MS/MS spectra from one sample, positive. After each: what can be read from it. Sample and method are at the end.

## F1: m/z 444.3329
57.0704 | 55 "C4H9+"; 89.0598 | 92; 90.9766 | 8; 121.0648 | 60 "C8H9O+"; 133.0860 | 65; 165.0911 | 46 "C10H13O2+"; 177.1120 | 10; 199.0731 | 13; 209.1179 | 19 "C12H17O3+"; 233.1909 | 20 "C16H25O+"; 277.2153 | 16; 315.1800 | 100 "C16H27O6+"; 316.1840 | 20; 427.3039 | 21 "C24H43O6+ loss of NH3"
Which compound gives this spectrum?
[M+NH4]+ of C24H42O6, probably CC(C)(C)CC(C)(C)c1ccc(OCCOCCOCCOCCOCCO)cc1. Likely class: Benzene and substituted derivatives. Estimated probability 0.76. Retention time: 4.3 min.
Chance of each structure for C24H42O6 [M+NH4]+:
- 0.76 CC(C)(C)CC(C)(C)c1ccc(OCCOCCOCCOCCOCCO)cc1
- 0.24 none of these

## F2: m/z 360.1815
105.0335 | 32 "C7H5O+"; 163.0755 | 100 "C10H11O2+"; 164.0790 | 9
Best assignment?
Tentatively Di(propylene glycol) dibenzoate, CC(COCC(C)OC(=O)c1ccccc1)OC(=O)c1ccccc1 (C20H22O5, [M+NH4]+). Likely class: Benzene and substituted derivatives. Estimated probability 0.63. Retention time: 4.3 min.
Chance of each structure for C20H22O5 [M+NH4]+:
- 0.63 Di(propylene glycol) dibenzoate, CC(COCC(C)OC(=O)c1ccccc1)OC(=O)c1ccccc1
- 0.14 2-(2-benzoyloxypropoxy)propyl benzoate, CC(COC(=O)c1ccccc1)OCC(C)OC(=O)c1ccccc1
- 0.06 2-(1-benzoyloxypropan-2-yloxy)propyl benzoate, CC(COC(=O)c1ccccc1)OC(C)COC(=O)c1ccccc1
- 0.04 3-(3-benzoyloxypropoxy)propyl benzoate, O=C(OCCCOCCCOC(=O)c1ccccc1)c1ccccc1
- 0.13 none of these

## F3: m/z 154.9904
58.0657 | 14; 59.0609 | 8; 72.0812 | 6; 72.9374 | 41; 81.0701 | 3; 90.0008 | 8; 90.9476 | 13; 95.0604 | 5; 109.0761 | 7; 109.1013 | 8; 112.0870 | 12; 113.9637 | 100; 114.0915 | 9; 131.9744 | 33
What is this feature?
Reads as inorganic or metal-containing ion. Estimated probability 0.80. Retention time: 4.3 min.

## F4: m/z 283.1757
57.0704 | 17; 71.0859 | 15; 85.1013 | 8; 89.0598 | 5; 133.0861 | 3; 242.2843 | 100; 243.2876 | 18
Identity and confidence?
Tentative composition C12H27O7+. This scan alone may not settle the call. Some main peaks are unassigned, so the spectrum may be mixed. Retention time: 4.3 min.

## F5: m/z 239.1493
59.0497 | 28 "C3H7O+"; 73.0288 | 27 "C3H5O2+"; 87.0440 | 4 "C4H7O2+"; 89.0598 | 100 "C4H9O2+"; 90.9768 | 8; 105.0335 | 45 "C7H5O+"; 107.0699 | 4 "C4H11O3+"; 123.0806 | 6 "C8H11O+"; 133.0862 | 36 "C6H13O3+"; 163.0755 | 38; 167.1540 | 4; 177.1117 | 5 "C8H17O4+ loss of C2H6O2"; 195.1227 | 24 "C8H19O5+ loss of C2H4O"; 239.1499 | 5 "C10H23O6+ precursor"
Which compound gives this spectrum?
[M+H]+ of C10H22O6; probably pentaethylene glycol, OCCOCCOCCOCCOCCO or a near isomer. Likely class: Organooxygen compounds. Estimated probability 0.73. Retention time: 4.3 min.
Chance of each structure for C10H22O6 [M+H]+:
- 0.45 pentaethylene glycol, OCCOCCOCCOCCOCCO
- 0.55 none of these

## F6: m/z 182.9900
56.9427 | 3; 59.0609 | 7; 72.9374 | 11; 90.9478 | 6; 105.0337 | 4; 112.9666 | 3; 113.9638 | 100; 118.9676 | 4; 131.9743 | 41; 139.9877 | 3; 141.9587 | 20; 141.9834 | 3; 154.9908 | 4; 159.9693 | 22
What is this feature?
Reads as inorganic or metal-containing ion. Estimated probability 0.80. Retention time: 4.3 min.

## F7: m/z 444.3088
55.0548 | 16 "C4H7+"; 57.0704 | 39 "C4H9+"; 59.0497 | 11 "C3H7O+"; 83.0857 | 27 "C6H11+"; 90.9769 | 10; 98.9841 | 9 "H4O4P+"; 101.0962 | 36 "C6H13O+"; 143.0105 | 11 "C2H8O5P+"; 199.0730 | 100 "C6H16O5P+"; 200.0764 | 9; 299.1613 | 77 "C12H28O6P+"; 300.1655 | 5; 399.2509 | 45 "C18H40O7P+ loss of C2H7N"; 400.2533 | 11
What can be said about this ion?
C20H47NO7P+; most likely C20H43O7P as [M+NH4]+. No structure assigned. Likely class: Organic phosphoric acids and derivatives. Estimated probability 0.88. Retention time: 4.3 min.

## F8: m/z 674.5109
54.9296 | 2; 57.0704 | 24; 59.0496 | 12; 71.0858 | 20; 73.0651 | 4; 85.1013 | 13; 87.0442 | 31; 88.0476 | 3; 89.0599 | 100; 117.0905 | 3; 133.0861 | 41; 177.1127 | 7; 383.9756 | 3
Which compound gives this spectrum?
Low-mass fragments fit 133.0861 C6H13O3+, 89.0599 C4H9O2+, 87.0442 C4H7O2+, 85.1013 C6H13+, 71.0858 C5H11+, 59.0496 C3H7O+, 57.0704 C4H9+. No confident formula. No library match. Retention time: 4.3 min.

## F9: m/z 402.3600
57.0703 | 7 "C4H9+"; 73.0288 | 6 "C3H5O2+"; 80.9478 | 8; 90.9764 | 10; 107.1352 | 6; 114.1033 | 6; 165.0837 | 7; 265.8925 | 9; 283.2626 | 100 "C18H35O2+"; 284.2661 | 15; 402.3563 | 34 "C23H48NO4+ precursor"
What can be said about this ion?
[M]+ of C23H48NO4; a weak lead is 2-hexadecanoyloxyethyl-bis(2-hydroxyethyl)-methylazanium, CCCCCCCCCCCCCCCC(=O)OCC[N+](C)(CCO)CCO or something close to it. This scan alone may not settle the call. Estimated probability 0.61. Retention time: 4.3 min.
Chance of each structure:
- 0.61 2-hexadecanoyloxyethyl-bis(2-hydroxyethyl)-methylazanium, CCCCCCCCCCCCCCCC(=O)OCC[N+](C)(CCO)CCO as [M]+
- 0.03 2-[2-[2-(methylamino)ethoxy]ethoxy]ethyl hexadecanoate, CCCCCCCCCCCCCCCC(=O)OCCOCCOCCNC as [M+H]+
- 0.36 none of these

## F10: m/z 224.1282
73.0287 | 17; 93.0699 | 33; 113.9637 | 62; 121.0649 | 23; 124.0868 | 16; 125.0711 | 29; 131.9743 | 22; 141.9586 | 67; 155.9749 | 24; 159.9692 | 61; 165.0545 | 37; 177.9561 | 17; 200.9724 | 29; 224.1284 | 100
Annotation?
Tentative composition C12H18NO3+. This scan alone may not settle the call. Some main peaks are unassigned, so the spectrum may be mixed. Retention time: 4.3 min.

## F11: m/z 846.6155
59.0497 | 100 "C3H7O+"; 97.0650 | 6 "C6H9O+"; 113.8944 | 5; 115.0755 | 32 "C6H11O2+"; 117.0910 | 33 "C6H13O2+"; 175.1329 | 6 "C9H19O3+"; 184.0733 | 9
Best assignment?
Tentative composition C42H88NO15+. Likely class: Organooxygen compounds. Estimated probability 0.61. Retention time: 4.4 min.
Chance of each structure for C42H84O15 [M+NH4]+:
- 0.07 CC(O)COC(C)COC(C)COC(C)COC(C)COC(C)COC(C)COC(C)COC(C)COC(C)COC(C)COC(C)COC(C)COCC1CO1 (in silico)
- 0.03 CC(CO)OCC(C)OCC(C)OCC(C)OCC(C)OCC(C)OCC(C)OCC(C)OCC(C)OCC(C)OCC(C)OCC(C)OCC(C)OCC1CO1 (in silico)
- 0.90 none of these

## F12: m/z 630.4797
57.0704 | 27 "C4H9+"; 71.0859 | 17 "C5H11+"; 71.0892 | 2; 73.0651 | 4; 85.1014 | 19 "C6H13+"; 87.0442 | 12 "C4H7O2+"; 89.0598 | 100 "C4H9O2+"; 97.1012 | 2; 117.0909 | 4; 133.0859 | 54 "C6H13O3+"; 177.1125 | 14 "C8H17O4+"; 287.2578 | 2; 544.9763 | 2; 586.3607 | 2
Identity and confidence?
[M+NH4]+ of C31H64O11; a weak lead is CCCCCCCCCCCOCCOCCOCCOCCOCCOCCOCCOCCOCCOCCO or something close to it. Likely class: Organooxygen compounds. Estimated probability 0.60. Retention time: 4.4 min.
Chance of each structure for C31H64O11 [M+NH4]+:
- 0.60 CCCCCCCCCCCOCCOCCOCCOCCOCCOCCOCCOCCOCCOCCO
- 0.40 none of these

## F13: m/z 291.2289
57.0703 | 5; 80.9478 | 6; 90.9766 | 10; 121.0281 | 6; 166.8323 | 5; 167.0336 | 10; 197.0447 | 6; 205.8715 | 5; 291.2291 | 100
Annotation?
The ion is C17H32NaO2+. This ion alone may not settle the call. Retention time: 4.4 min.

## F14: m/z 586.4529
57.0704 | 21 "C4H9+"; 71.0859 | 17 "C5H11+"; 73.0652 | 8 "C4H9O+"; 85.1013 | 18 "C6H13+"; 87.0443 | 8 "C4H7O2+"; 89.0598 | 100 "C4H9O2+"; 97.1012 | 2; 117.0911 | 4 "C6H13O2+"; 133.0860 | 49 "C6H13O3+"; 134.0893 | 2; 177.1125 | 15 "C8H17O4+"; 243.2316 | 3
What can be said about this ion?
[M+NH4]+ of C29H60O10; a weak lead is CCCCCCCCCCCOCCOCCOCCOCCOCCOCCOCCOCCOCCO or something close to it. Likely class: Organooxygen compounds. Estimated probability 0.53. Retention time: 4.4 min.
Chance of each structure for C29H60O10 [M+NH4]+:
- 0.53 CCCCCCCCCCCOCCOCCOCCOCCOCCOCCOCCOCCOCCO
- 0.47 none of these

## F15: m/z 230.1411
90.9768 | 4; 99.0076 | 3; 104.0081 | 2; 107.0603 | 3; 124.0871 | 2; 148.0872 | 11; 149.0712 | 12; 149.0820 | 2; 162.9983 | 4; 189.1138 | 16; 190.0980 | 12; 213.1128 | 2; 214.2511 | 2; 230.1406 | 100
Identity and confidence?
Tentative composition C12H16N5+. Retention time: 4.4 min.

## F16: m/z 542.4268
57.0704 | 20 "C4H9+"; 64.9779 | 3; 71.0859 | 15 "C5H11+"; 73.0651 | 3; 85.1014 | 15 "C6H13+"; 87.0443 | 5 "C4H7O2+"; 89.0598 | 100 "C4H9O2+"; 99.1169 | 6 "C7H15+"; 117.0910 | 5 "C6H13O2+"; 133.0859 | 52 "C6H13O3+"; 177.1122 | 15 "C8H17O4+"; 243.2319 | 5 "C15H31O2+"; 287.2589 | 3; 371.2282 | 5 "C16H35O9+"
What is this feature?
[M+NH4]+ of C27H56O9; a weak lead is CCCCCCCCCCCOCCOCCOCCOCCOCCOCCOCCOCCO or something close to it. Likely class: Organooxygen compounds. Estimated probability 0.60. Retention time: 4.4 min.
Chance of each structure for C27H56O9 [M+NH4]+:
- 0.60 CCCCCCCCCCCOCCOCCOCCOCCOCCOCCOCCOCCO
- 0.40 none of these

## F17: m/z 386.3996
57.0704 | 3 "C4H9+"; 74.0974 | 2 "C4H12N+"; 80.9480 | 3; 87.0439 | 3 "C4H7O2+"; 87.9775 | 3; 88.0758 | 3 "C4H10NO+"; 92.9496 | 3; 228.2329 | 5 "C14H30NO+"; 231.0737 | 2; 246.2421 | 16 "C14H32NO2+"; 247.2457 | 3; 386.3994 | 100 "C24H52NO2+ precursor"
Which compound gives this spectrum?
C24H52NO2+; most likely C24H51NO2 as [M+H]+. No structure assigned. Estimated probability 0.73. Retention time: 4.4 min.
Chance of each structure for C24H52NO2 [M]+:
- 0.11 didecyl-bis(2-hydroxyethyl)azanium, CCCCCCCCCC[N+](CCO)(CCO)CCCCCCCCCC
- 0.03 didecyl-(2,3-dihydroxypropyl)-methylazanium, CCCCCCCCCC[N+](C)(CCCCCCCCCC)CC(O)CO
- 0.86 none of these

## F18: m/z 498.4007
57.0704 | 22 "C4H9+"; 71.0859 | 19 "C5H11+"; 73.0652 | 5 "C4H9O+"; 85.1013 | 16 "C6H13+"; 87.0440 | 6 "C4H7O2+"; 89.0598 | 100 "C4H9O2+"; 90.9766 | 8; 133.0860 | 55 "C6H13O3+"; 158.9640 | 6; 177.1123 | 15 "C8H17O4+"; 226.9525 | 6; 243.2318 | 4 "C15H31O2+"; 327.2007 | 12 "C14H31O8+"; 481.3730 | 7 "C25H53O8+ loss of NH3"
Annotation?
[M+NH4]+ of C25H52O8; a weak lead is CCCCCCCCCCCOCCOCCOCCOCCOCCOCCOCCO or something close to it. Likely class: Organooxygen compounds. Estimated probability 0.54. Retention time: 4.4 min.
Chance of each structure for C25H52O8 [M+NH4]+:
- 0.54 CCCCCCCCCCCOCCOCCOCCOCCOCCOCCOCCO
- 0.46 none of these

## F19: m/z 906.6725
57.0340 | 6 "C3H5O+"; 59.0497 | 100 "C3H7O+"; 115.0754 | 6 "C6H11O2+"; 117.0911 | 35 "C6H13O2+"; 175.1332 | 12 "C9H19O3+"
What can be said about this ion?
[M+NH4]+ of C45H92O16, probably CC(O)COC(C)COC(C)COC(C)COC(C)COC(C)COC(C)COC(C)COC(C)COC(C)COC(C)COC(C)COC(C)COC(C)COC(C)CO. Likely class: Organooxygen compounds. Estimated probability 0.78. Retention time: 4.4 min.
Chance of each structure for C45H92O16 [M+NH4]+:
- 0.78 CC(O)COC(C)COC(C)COC(C)COC(C)COC(C)COC(C)COC(C)COC(C)COC(C)COC(C)COC(C)COC(C)COC(C)COC(C)CO
- 0.22 none of these

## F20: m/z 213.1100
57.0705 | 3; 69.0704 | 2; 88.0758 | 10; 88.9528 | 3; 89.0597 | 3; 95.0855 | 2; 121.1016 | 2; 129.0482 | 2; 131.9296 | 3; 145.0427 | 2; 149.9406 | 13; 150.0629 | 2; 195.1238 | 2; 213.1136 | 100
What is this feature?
Reads as inorganic or metal-containing ion. This scan alone may not settle the call. Estimated probability 0.78. Retention time: 4.4 min.

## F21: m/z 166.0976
83.0606 | 6 "C4H7N2+ loss of C4H5NO"; 84.0446 | 3; 84.9599 | 55; 102.9703 | 10; 105.0335 | 3; 107.0605 | 3; 120.9809 | 3; 124.0870 | 100 "C6H10N3+ loss of C2H2O"; 125.0710 | 9 "C6H9N2O+ loss of C2H3N"; 125.0822 | 7; 125.0905 | 6; 143.9969 | 4; 148.0869 | 7 "C8H10N3+ loss of H2O"; 166.0976 | 37 "C8H12N3O+ precursor"
Which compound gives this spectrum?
C8H12N3O+; most likely C8H11N3O as [M+H]+. No structure assigned. Estimated probability 0.87. Retention time: 4.4 min.
Chance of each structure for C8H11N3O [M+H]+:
- 0.08 N-(2,4-diaminophenyl)acetamide, CC(=O)Nc1ccc(N)cc1N
- 0.05 CC(=O)Nc1cnc(C)nc1C (in silico)
- 0.03 N-(2,5-dimethylpyrimidin-4-yl)acetamide, CC(=O)Nc1nc(C)ncc1C (in silico)
- 0.84 none of these

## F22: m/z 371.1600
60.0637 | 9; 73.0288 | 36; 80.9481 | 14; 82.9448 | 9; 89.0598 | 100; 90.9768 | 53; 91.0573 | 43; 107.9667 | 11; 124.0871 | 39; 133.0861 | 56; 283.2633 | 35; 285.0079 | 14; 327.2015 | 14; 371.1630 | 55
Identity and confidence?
Low-mass fragments fit 133.0861 C6H13O3+, 124.0871 C6H10N3+, 89.0598 C4H9O2+, 73.0288 C3H5O2+. No confident formula. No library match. Retention time: 4.4 min.

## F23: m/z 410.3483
57.0704 | 26 "C4H9+"; 71.0859 | 17 "C5H11+"; 73.0651 | 4; 80.9481 | 4; 85.1014 | 18 "C6H13+"; 89.0598 | 100; 133.0861 | 57; 134.0895 | 4; 151.0965 | 4; 177.1125 | 11; 239.1490 | 37 "C10H23O6+"; 240.1539 | 5; 393.3214 | 18 "C21H45O6+ loss of NH3"; 394.3240 | 5
Best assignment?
[M+NH4]+ of C21H44O6; a weak lead is 2-[2-[2-[2-(2-undecoxyethoxy)ethoxy]ethoxy]ethoxy]ethanol, CCCCCCCCCCCOCCOCCOCCOCCOCCO or something close to it. Likely class: Organooxygen compounds. Estimated probability 0.57. Retention time: 4.4 min.
Chance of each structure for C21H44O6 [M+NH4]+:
- 0.57 2-[2-[2-[2-(2-undecoxyethoxy)ethoxy]ethoxy]ethoxy]ethanol, CCCCCCCCCCCOCCOCCOCCOCCOCCO
- 0.06 CC(C)CCCCCCCCOCCOCCOCCOCCOCCO
- 0.05 CCCCCCCC(C)CCOCCOCCOCCOCCOCCO
- 0.05 CCC(C)CCCCCCCOCCOCCOCCOCCOCCO
- 0.27 none of these

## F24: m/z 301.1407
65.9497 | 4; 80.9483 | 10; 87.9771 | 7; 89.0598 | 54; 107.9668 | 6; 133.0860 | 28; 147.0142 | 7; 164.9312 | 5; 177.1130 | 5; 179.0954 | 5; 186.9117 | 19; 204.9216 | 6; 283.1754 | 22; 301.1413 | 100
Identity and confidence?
Tentative composition C16H22NaO4+. This scan alone may not settle the call. Estimated probability 0.78. Retention time: 4.4 min.
Chance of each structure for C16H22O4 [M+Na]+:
- 0.31 Dibutyl phthalate, CCCCOC(=O)c1ccccc1C(=O)OCCCC
- 0.05 Diisobutyl phthalate, CC(C)COC(=O)c1ccccc1C(=O)OCC(C)C
- 0.64 none of these

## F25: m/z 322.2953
57.0704 | 23 "C4H9+"; 71.0858 | 22 "C5H11+"; 85.1013 | 22 "C6H13+"; 89.0598 | 100; 90.0632 | 2; 107.0702 | 7 "C4H11O3+"; 133.0860 | 23; 151.0967 | 88 "C6H15O4+"; 152.1002 | 6; 305.2683 | 11 "C17H37O4+ loss of NH3"
Annotation?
[M+NH4]+ of C17H36O4; probably 2-[2-(2-undecoxyethoxy)ethoxy]ethanol, CCCCCCCCCCCOCCOCCOCCO or a near isomer. Likely class: Organooxygen compounds. Estimated probability 0.72. Retention time: 4.4 min.
Chance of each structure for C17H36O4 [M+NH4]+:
- 0.72 2-[2-(2-undecoxyethoxy)ethoxy]ethanol, CCCCCCCCCCCOCCOCCOCCO
- 0.28 none of these

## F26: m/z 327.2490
73.0288 | 10 "C3H5O2+"; 80.9482 | 3; 89.0599 | 47; 90.9771 | 3; 95.0160 | 11; 98.9843 | 9; 133.0859 | 26; 177.1121 | 4; 195.0944 | 2; 283.1740 | 5; 300.0881 | 3; 310.3096 | 39; 311.3137 | 12; 327.2504 | 100 "C17H36NaO4+ precursor"
Identity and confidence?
[M+Na]+ of C17H36O4; a weak lead is 2-[2-(2-undecoxyethoxy)ethoxy]ethanol, CCCCCCCCCCCOCCOCCOCCO or something close to it. Likely class: Organooxygen compounds. This ion alone may not settle the call. Estimated probability 0.60. Retention time: 4.4 min.

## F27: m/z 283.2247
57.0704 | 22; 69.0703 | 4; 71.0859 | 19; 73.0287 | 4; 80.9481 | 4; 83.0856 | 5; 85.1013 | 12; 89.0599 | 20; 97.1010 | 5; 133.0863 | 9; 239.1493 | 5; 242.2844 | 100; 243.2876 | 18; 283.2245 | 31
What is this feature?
Low-mass fragments fit 133.0863 C6H13O3+, 89.0599 C4H9O2+, 85.1013 C6H13+, 83.0856 C6H11+, 71.0859 C5H11+, 57.0704 C4H9+. No confident formula. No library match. Retention time: 4.5 min.

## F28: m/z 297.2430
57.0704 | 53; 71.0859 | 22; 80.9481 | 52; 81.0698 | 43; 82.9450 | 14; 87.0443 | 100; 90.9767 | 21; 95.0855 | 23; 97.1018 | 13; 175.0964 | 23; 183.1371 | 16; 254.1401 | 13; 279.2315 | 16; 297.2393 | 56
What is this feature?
Low-mass fragments fit 97.1018 C7H13+, 95.0855 C7H11+, 87.0443 C4H7O2+, 81.0698 C6H9+, 71.0859 C5H11+, 57.0704 C4H9+. No confident formula. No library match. Retention time: 4.5 min.

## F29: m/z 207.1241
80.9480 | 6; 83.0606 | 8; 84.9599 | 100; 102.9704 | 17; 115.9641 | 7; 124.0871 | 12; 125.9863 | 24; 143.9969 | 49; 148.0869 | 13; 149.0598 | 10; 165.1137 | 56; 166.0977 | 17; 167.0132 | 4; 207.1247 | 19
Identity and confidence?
The ion is C10H15N4O+. This scan alone may not settle the call. Some main peaks are unassigned, so the spectrum may be mixed. Retention time: 4.5 min.

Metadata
Organism or sample type: Homo sapiens
Acquired on: Q Exactive
Method: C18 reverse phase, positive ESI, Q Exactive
Run type: standard
Extract: ethanol-water (9:1)
Keywords: SEED, untargeted metabolomics, fecal
Repository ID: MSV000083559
